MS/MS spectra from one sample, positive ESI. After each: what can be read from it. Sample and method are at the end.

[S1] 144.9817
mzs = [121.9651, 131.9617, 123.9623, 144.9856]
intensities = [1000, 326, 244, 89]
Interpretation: Reads as inorganic or metal-containing ion. Confidence 0.80. It comes off at 8.4 min.

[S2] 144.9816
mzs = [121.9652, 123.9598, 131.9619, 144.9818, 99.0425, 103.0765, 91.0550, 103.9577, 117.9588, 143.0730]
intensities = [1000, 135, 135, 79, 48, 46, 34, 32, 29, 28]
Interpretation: Reads as inorganic or metal-containing ion. Confidence 0.80. It comes off at 8.9 min.

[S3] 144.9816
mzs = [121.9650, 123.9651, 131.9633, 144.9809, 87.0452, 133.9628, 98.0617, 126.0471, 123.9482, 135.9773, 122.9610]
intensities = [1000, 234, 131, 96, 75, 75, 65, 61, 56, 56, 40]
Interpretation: Reads as inorganic or metal-containing ion. Confidence 0.80. It comes off at 8.9 min.

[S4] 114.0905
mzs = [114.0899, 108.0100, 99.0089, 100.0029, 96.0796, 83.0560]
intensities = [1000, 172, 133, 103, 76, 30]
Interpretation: Tentative composition C6H12NO+. It comes off at 8.8 min.

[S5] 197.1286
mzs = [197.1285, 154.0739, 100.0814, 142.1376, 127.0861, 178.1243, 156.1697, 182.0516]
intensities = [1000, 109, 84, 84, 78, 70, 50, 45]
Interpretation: Tentative composition C10H17N2O2+. It comes off at 8.4 min.

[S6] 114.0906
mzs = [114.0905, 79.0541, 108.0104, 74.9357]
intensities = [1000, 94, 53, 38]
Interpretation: Composition C6H12NO+; not identified further. A better scan would help confirm this. Confidence 0.91. It comes off at 8.8 min.

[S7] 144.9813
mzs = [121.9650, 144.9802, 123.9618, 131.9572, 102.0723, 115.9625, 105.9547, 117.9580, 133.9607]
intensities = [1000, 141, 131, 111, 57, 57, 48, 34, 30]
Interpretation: Tentative composition C2H7ClO3P+. A better scan would help confirm this. Much of the strong signal is not assigned to this ion. It comes off at 8.9 min.

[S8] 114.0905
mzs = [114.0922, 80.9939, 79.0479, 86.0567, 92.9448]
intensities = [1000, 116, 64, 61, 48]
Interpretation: Composition C6H12NO+; not identified further. A better scan would help confirm this. It comes off at 8.9 min.

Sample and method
Study organism: Homo sapiens
Mass spectrometer: maXis
Material: culture supernatant
Extract: SPE, 100% methanol elution
Method: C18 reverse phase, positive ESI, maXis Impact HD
Strain: Bifidobacterium breve EX336960VC18
Setting: anaerobic
Medium: reinforced clostridial medium
Project: HMP cultures full set
MassIVE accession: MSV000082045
